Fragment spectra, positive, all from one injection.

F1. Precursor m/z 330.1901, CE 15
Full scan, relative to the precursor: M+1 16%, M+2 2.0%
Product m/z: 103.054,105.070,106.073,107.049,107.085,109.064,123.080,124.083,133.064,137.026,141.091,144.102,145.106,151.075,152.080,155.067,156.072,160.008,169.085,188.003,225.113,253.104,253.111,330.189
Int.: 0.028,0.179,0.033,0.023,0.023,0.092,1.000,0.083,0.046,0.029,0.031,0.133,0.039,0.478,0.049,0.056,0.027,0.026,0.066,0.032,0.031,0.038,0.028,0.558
label: -,C8H9+,-,-,-,C7H9O+,C8H11O+,-,C9H9O+ loss of C7H19NO5,-,-,C7H14NO2+ loss of C9H14O4,-,C9H11O2+ loss of C7H17NO4,-,-,-,-,C9H13O3+ loss of C7H15NO3,-,-,-,-,C16H28NO6+ (precursor)
Assignment: A weak lead: CAR 9:2;O2, C16H27NO6, [M+H]+. (p = 0.57). Retention 2.3 min.

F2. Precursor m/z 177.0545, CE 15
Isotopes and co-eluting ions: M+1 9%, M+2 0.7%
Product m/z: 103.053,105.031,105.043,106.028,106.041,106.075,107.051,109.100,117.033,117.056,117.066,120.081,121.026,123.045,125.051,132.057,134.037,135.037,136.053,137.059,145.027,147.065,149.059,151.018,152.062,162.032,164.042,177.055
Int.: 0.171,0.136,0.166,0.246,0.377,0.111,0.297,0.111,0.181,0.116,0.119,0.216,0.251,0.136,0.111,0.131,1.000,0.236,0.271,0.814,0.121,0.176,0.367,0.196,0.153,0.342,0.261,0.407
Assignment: Ranked ion formulas (unconfirmed): C10H9O3+, score 0.94. Assuming C10H9O3+: assigned ions: 149.059 C9H9O2+, 123.045 C7H7O2+, 117.033 C8H5O+, 103.053 C8H7+. Losses from the precursor: CO to 149.059, C2H4O2 to 117.033. Retention 2.3 min.

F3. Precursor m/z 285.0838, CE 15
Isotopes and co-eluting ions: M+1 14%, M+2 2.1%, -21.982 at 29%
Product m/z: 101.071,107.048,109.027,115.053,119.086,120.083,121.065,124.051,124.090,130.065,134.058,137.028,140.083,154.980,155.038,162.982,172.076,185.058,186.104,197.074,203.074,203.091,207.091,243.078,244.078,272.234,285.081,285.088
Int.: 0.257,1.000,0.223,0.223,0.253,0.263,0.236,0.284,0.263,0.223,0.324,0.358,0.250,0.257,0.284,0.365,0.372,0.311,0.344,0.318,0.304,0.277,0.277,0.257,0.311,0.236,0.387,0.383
label: C4H9N2O+ loss of C9H5NaO3,C5H8NaO+ loss of C8H6N2O3,-,-,C9H11+ loss of C4H3N2NaO4,-,C8H9O+ loss of C5H5N2NaO3,-,-,C9H8N+ loss of C4H6NNaO4,C6H9NNaO+ loss of C7H5NO3,-,-,-,-,-,C11H10NO+ loss of C2H4NNaO3,-,-,-,-,-,C12H12N2Na+ loss of CH2O4,C13H11N2O3+ loss of H3NaO,-,-,-,C13H14N2NaO4+ (precursor)
Assignment: Ion formula probably C13H14N2NaO4+. A better scan would help confirm this. (p = 0.71). Retention 2.3 min.

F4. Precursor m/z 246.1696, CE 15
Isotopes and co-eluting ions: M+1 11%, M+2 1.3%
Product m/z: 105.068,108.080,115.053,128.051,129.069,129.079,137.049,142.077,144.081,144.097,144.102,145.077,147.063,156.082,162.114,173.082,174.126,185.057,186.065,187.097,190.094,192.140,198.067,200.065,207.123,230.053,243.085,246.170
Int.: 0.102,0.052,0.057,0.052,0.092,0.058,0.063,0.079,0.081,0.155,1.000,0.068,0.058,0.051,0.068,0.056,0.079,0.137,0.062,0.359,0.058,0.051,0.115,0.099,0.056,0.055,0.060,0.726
label: -,C7H10N+ loss of C5H14O4,-,-,C10H9+ loss of C2H15NO4,-,-,-,C10H10N+ loss of C2H14O4,-,C7H14NO2+ loss of C5H10O2,-,-,-,C7H16NO3+ loss of C5H8O,C8H13O4+ loss of C4H11N,-,-,-,C9H15O4+ loss of C3H9N,-,-,-,-,-,-,-,C12H24NO4+ (precursor)
Assignment: Ion formula probably C12H24NO4+. A better scan would help confirm this. (p = 0.79). Retention 2.3 min.

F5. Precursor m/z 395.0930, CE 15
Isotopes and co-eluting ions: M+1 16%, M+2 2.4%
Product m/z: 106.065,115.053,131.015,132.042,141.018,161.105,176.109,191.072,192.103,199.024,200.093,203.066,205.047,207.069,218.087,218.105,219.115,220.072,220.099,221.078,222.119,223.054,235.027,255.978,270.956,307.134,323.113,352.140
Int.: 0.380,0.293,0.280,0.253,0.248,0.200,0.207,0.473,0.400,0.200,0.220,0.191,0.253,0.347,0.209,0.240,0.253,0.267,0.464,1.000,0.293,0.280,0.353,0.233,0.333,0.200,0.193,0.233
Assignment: Ion formula probably C16H20NaO10+. A better scan would help confirm this. Some main peaks are unassigned, so the spectrum may be mixed. Retention 2.4 min.

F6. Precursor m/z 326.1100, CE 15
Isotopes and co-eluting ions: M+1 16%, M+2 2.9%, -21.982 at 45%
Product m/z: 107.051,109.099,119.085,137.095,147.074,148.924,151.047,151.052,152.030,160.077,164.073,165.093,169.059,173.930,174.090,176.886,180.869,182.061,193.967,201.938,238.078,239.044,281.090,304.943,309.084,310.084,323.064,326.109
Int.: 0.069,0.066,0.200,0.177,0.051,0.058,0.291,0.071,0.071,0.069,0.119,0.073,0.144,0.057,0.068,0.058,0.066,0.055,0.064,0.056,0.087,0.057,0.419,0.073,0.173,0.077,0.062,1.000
label: C7H7O+,-,C9H11+,-,-,-,C5H8N2NaO2+ loss of C10H9NO2,-,-,-,-,-,C5H10N2NaO3+ loss of C10H7NO,-,-,-,-,C12H8NO+ loss of C3H9N2NaO3,-,-,-,-,C14H14N2NaO3+ loss of CH3NO,-,C15H14N2NaO4+ loss of NH3,-,-,C15H17N3NaO4+ (precursor)
Assignment: [M+Na]+ of C15H17N3O4, probably indol-3-ylacetylglutamine, NC(=O)CCC(NC(=O)Cc1c[nH]c2ccccc12)C(=O)O. Class: Carboxylic acids and derivatives. A better scan would help confirm this. (p = 0.70). Retention 2.5 min.
Candidates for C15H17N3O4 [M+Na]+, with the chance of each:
indol-3-ylacetylglutamine, NC(=O)CCC(NC(=O)Cc1c[nH]c2ccccc12)C(=O)O 0.70
NC(=O)CCC(NC(=O)Cc1cc2ccccc2[nH]1)C(=O)O 0.03
none of these 0.27

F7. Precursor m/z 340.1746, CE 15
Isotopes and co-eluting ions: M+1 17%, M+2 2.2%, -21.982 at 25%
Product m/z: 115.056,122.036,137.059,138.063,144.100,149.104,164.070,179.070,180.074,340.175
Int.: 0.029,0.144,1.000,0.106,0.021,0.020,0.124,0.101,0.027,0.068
label: -,-,C8H9O2+,-,-,-,C9H10NO2+ loss of C8H16O4,C10H11O3+ loss of C7H15NO3,-,C17H26NO6+ (precursor)
Assignment: Ion C17H26NO6+, likely [M+H]+ of C17H25NO6; structure open. (p = 0.87). Retention 2.3 min.
Candidates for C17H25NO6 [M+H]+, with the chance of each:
COc1cc(CCC(=O)OC(CC(=O)[O-])C[N+](C)(C)C)ccc1O (in silico) 0.15
none of these 0.85

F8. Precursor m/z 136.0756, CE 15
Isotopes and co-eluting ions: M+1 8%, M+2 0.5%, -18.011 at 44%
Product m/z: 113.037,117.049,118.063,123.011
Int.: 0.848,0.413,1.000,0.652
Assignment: Ion formula probably C8H10NO+. Retention 2.4 min.

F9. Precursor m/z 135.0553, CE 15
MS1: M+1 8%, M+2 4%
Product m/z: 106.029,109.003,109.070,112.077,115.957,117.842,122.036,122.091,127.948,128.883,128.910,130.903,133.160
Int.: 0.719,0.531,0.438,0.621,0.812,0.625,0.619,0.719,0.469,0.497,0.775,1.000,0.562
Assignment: Ion formula C7H7N2O+; adduct and structure open. A better scan would help confirm this. Some main peaks are unassigned, so the spectrum may be mixed. Retention 2.2 min.

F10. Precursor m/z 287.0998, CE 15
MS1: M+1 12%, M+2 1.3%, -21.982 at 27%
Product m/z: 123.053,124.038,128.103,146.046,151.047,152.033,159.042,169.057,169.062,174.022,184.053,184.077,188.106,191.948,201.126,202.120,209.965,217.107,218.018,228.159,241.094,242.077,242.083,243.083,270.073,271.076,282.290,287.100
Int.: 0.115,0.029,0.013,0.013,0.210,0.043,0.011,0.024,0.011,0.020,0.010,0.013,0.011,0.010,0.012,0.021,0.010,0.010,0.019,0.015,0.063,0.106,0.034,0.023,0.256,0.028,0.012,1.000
label: C4H8N2NaO+ loss of C9H8O3,C4H7NNaO2+ loss of C9H9NO2,-,C5H8NO4+ loss of C8H8NNa,C5H8N2NaO2+ loss of C8H8O2,-,C8H8NaO2+ loss of C5H8N2O2,-,-,-,-,C12H10NO+ loss of CH6NNaO3,-,-,-,-,-,-,-,-,C12H14N2NaO2+ loss of CH2O2,-,-,-,C13H13NNaO4+ loss of NH3,-,-,C13H16N2NaO4+ (precursor)
Assignment: [M+Na]+ of C13H16N2O4, probably Phenylacetylglutamine, NC(=O)CCC(NC(=O)Cc1ccccc1)C(=O)O. (p = 0.90). Retention 2.4 min.
Candidates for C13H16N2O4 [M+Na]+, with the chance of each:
Phenylacetylglutamine, NC(=O)CCC(NC(=O)Cc1ccccc1)C(=O)O 0.90
none of these 0.10

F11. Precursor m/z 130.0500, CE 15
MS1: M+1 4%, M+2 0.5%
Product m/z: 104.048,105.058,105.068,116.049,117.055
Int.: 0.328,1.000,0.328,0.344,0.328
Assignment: Ion formula probably C5H8NO3+. May be an in-source fragment. Some main peaks are unassigned, so the spectrum may be mixed. Retention 2.4 min.

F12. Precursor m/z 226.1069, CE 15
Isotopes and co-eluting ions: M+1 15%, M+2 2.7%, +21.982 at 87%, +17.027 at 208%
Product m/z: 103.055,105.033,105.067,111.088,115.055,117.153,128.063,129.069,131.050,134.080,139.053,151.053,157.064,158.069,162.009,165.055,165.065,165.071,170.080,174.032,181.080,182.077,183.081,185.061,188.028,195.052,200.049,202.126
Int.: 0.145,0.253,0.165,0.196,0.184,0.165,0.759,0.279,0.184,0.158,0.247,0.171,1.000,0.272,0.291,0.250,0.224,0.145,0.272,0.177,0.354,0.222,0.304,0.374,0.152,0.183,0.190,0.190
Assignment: Ion formula C11H16NO4+; adduct and structure open. Another ion of the same compound would help confirm this. Some main peaks are unassigned, so the spectrum may be mixed. Retention 2.5 min.

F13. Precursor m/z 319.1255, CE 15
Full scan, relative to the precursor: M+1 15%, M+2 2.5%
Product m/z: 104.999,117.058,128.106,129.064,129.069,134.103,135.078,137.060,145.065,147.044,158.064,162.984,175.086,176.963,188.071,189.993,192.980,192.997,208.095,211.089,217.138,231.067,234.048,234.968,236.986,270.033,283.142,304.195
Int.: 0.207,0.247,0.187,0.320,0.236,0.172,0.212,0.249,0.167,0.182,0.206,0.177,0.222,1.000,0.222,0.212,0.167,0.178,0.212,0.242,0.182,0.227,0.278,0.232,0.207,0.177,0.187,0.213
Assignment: Ion formula C14H20N2NaO5+; adduct and structure open. A better scan would help confirm this. Retention 2.5 min.

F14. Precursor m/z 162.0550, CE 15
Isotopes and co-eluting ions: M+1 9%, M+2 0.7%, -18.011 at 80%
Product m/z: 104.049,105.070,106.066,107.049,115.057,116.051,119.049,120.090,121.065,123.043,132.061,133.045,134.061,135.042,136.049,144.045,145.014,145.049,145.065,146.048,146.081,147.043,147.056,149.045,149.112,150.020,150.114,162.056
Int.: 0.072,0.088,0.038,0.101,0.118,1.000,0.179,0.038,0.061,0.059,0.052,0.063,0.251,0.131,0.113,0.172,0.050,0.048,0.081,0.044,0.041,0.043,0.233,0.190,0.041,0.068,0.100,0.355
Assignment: Ion formula C9H8NO2+; adduct and structure open. May be an in-source fragment. Retention 2.2 min.

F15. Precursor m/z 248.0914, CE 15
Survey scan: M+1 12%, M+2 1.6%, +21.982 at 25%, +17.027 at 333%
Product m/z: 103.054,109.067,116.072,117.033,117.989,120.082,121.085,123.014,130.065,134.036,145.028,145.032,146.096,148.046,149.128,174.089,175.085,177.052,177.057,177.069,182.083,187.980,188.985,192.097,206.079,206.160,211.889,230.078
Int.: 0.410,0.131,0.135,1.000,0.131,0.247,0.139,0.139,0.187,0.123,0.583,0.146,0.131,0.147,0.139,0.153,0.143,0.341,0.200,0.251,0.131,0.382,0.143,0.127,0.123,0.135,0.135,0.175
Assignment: Ion formula probably C13H14NO4+. Retention 2.4 min.

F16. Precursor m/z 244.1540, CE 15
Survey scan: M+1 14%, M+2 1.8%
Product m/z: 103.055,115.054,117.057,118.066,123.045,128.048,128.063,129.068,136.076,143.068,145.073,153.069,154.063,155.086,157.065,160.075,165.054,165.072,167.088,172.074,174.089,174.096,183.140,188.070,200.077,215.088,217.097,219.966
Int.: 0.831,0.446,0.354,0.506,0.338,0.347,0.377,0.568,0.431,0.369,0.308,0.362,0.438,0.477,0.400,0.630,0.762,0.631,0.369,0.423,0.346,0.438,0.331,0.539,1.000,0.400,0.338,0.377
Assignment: Ion formula probably C12H22NO4+. A better scan would help confirm this. Some main peaks are unassigned, so the spectrum may be mixed. Retention 2.2 min.

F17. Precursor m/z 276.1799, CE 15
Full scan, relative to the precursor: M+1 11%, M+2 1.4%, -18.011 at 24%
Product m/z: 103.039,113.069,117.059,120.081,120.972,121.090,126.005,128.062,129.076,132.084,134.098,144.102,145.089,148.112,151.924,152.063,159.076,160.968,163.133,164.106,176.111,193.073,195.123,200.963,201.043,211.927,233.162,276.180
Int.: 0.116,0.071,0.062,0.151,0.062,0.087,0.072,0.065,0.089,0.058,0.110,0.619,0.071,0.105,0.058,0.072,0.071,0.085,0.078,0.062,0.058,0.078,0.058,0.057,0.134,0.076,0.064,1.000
label: C4H7O3+ loss of C9H19NO2,-,-,C8H10N+ loss of C5H16O5,-,-,-,-,-,-,C9H12N+ loss of C4H14O5,C7H14NO2+ loss of C6H12O3,-,C10H14N+ loss of C3H12O5,-,-,-,-,C8H19O3+ loss of C5H7NO2,C10H14NO+ loss of C3H12O4,-,-,C8H19O5+ loss of C5H7N,-,-,-,-,C13H26NO5+ (precursor)
Assignment: Ion formula probably C13H26NO5+. A better scan would help confirm this. (p = 0.79). Retention 2.5 min.

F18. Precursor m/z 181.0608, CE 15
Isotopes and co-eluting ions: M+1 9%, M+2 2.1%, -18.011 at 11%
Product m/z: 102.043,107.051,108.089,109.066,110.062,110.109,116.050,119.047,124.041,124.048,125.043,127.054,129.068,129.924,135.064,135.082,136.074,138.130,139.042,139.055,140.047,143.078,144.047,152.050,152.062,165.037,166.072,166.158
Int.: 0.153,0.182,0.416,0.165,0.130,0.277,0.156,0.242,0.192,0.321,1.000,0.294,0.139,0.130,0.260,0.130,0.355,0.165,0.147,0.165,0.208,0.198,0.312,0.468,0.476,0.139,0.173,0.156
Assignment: Ion formula probably C8H9N2O3+. A better scan would help confirm this. Some main peaks are unassigned, so the spectrum may be mixed. Retention 2.2 min.

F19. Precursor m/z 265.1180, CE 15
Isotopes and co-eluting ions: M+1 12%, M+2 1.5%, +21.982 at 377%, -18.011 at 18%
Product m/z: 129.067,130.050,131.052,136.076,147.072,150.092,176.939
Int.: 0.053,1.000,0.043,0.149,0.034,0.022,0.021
label: -,C5H8NO3+ loss of C6H10NNaO,-,C8H10NO+ loss of C3H8NNaO3,-,-,-
Assignment: Ion C11H18N2NaO4+, likely [M+Na]+ of C11H18N2O4; structure open. Class: Carboxylic acids and derivatives. Another ion of the same compound would help confirm this. (p = 0.74). Retention 2.4 min.

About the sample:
Instrument: Waters SYNAPT G2-S
